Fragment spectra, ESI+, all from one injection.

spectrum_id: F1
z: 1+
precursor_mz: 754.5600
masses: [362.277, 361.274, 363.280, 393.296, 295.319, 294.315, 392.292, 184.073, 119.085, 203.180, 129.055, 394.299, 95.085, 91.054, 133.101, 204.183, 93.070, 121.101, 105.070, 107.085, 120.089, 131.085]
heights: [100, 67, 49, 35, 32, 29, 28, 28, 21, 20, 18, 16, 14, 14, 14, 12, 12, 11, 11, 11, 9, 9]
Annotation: Low-mass fragments fit 133.101 C10H13+, 131.085 C10H11+, 129.055 C6H9O3+, 121.101 C9H13+, 119.085 C9H11+, 107.085 C8H11+, 105.070 C8H9+, 95.085 C7H11+, 93.070 C7H9+, 91.054 C7H7+. No confident formula. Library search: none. Retention 1298 s.

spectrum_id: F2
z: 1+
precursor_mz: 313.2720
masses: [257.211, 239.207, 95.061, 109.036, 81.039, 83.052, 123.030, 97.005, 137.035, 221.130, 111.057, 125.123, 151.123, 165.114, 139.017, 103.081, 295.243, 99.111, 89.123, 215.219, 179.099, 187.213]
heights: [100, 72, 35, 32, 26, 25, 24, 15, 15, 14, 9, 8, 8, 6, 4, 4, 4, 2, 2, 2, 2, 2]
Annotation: Mass differences fit C4H8 to 257.211. Low-mass fragments fit 95.061 C5H7N2+. No confident formula. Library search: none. Retention 1385 s.

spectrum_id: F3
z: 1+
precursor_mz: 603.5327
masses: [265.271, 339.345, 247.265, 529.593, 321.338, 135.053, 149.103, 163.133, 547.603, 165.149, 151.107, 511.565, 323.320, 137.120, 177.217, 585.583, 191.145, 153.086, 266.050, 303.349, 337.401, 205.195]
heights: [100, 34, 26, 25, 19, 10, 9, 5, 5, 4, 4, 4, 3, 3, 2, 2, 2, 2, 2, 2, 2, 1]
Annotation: Ion formula C39H71O4+; adduct and structure open. A better scan would help confirm this. Some main peaks are unassigned, so the spectrum may be mixed. Retention 1388 s.

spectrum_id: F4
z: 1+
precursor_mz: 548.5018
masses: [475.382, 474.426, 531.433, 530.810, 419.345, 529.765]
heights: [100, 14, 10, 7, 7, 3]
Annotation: Ion formula C35H66NO3+; adduct and structure open. A better scan would help confirm this. Some main peaks are unassigned, so the spectrum may be mixed. Retention 1392 s.

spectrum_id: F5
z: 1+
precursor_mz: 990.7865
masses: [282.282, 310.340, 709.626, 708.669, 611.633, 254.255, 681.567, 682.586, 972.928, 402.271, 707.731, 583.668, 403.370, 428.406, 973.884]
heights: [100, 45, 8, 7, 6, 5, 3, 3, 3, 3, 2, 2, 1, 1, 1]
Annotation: Ion formula probably C59H109NO8P+. Some main peaks are unassigned, so the spectrum may be mixed. Retention 1428 s.

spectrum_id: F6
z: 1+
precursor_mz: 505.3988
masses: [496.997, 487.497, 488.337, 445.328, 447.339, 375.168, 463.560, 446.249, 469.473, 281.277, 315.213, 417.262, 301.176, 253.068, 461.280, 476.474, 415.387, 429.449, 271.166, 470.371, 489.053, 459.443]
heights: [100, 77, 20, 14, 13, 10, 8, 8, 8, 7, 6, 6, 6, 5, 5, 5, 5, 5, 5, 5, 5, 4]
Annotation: Ion formula probably C30H53N2O4+. A better scan would help confirm this. Some main peaks are unassigned, so the spectrum may be mixed. Retention 1479 s.

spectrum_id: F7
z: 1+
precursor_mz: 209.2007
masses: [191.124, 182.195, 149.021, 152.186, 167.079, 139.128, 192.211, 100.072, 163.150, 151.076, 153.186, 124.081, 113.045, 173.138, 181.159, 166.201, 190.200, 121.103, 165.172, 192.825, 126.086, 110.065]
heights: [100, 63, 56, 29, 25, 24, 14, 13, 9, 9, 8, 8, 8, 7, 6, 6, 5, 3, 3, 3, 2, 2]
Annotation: Ion formula probably C13H25N2+. This spectrum alone may not be enough to confirm it. Some main peaks are unassigned, so the spectrum may be mixed. Retention 1483 s.

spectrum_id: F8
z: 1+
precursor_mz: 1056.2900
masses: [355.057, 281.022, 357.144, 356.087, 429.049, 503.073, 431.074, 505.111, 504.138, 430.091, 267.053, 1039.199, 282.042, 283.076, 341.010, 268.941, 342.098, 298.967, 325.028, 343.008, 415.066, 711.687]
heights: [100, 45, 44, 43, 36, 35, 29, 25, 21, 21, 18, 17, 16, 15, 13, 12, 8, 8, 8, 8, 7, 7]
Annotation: Likely siloxane background ion. A better scan would help confirm this. (p = 0.91). Retention 1496 s.

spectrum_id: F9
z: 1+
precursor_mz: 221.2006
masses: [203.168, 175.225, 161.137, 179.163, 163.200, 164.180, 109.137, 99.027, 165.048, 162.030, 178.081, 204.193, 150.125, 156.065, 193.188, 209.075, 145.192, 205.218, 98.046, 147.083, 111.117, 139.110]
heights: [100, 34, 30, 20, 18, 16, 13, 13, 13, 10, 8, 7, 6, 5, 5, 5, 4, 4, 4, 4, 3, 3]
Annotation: Ion formula probably C14H25N2+. Some main peaks are unassigned, so the spectrum may be mixed. Retention 1502 s.

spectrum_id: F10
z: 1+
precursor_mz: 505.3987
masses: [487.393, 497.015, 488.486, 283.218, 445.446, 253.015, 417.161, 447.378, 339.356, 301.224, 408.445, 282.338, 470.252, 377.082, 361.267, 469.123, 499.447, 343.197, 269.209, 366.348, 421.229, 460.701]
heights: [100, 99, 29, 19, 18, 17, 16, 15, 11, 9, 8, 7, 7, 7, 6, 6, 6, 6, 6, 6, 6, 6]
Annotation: Likely siloxane background ion. A better scan would help confirm this. (p = 0.93). Retention 1559 s.

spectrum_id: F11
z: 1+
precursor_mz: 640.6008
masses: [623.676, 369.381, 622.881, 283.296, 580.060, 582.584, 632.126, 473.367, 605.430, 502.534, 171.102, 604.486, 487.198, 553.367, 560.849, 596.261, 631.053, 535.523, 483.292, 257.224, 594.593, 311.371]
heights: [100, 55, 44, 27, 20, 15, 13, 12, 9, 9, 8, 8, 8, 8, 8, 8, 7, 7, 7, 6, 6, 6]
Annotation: Ion formula probably C43H78NO2+. A better scan would help confirm this. Some main peaks are unassigned, so the spectrum may be mixed. Retention 1693 s.

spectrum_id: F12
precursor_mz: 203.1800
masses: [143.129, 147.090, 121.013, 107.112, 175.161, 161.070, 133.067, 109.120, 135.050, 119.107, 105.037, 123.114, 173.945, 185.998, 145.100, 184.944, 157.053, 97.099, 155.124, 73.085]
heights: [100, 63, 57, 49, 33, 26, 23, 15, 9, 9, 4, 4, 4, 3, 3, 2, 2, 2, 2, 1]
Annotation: No confident formula. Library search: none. Retention 1742 s.

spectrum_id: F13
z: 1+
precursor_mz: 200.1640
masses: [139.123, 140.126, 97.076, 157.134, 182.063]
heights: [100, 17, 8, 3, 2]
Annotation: Ion formula probably C11H22NO2+. A better scan would help confirm this. Retention 1763 s.

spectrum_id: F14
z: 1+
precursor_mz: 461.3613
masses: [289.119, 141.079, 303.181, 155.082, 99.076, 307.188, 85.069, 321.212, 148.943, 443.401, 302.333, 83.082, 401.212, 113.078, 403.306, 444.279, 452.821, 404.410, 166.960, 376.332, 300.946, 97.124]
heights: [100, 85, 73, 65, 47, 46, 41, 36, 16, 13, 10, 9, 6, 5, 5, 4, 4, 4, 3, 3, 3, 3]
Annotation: Ion formula probably C29H49O4+. Another ion of the same compound would help confirm this. Some main peaks are unassigned, so the spectrum may be mixed. Retention 1777 s.

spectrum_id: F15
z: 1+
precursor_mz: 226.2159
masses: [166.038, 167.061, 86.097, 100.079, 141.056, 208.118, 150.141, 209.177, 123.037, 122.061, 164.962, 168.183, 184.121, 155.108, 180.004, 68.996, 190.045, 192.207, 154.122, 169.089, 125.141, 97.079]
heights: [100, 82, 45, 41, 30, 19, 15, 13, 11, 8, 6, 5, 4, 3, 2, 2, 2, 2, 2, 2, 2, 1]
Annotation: Low-mass fragments fit 86.097 C5H12N+. Often a marker: 86.097 (leucine or isoleucine immonium); isomers are possible. No confident formula. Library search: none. Retention 1786 s.

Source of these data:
Acquired on: LTQ Velos ETD
This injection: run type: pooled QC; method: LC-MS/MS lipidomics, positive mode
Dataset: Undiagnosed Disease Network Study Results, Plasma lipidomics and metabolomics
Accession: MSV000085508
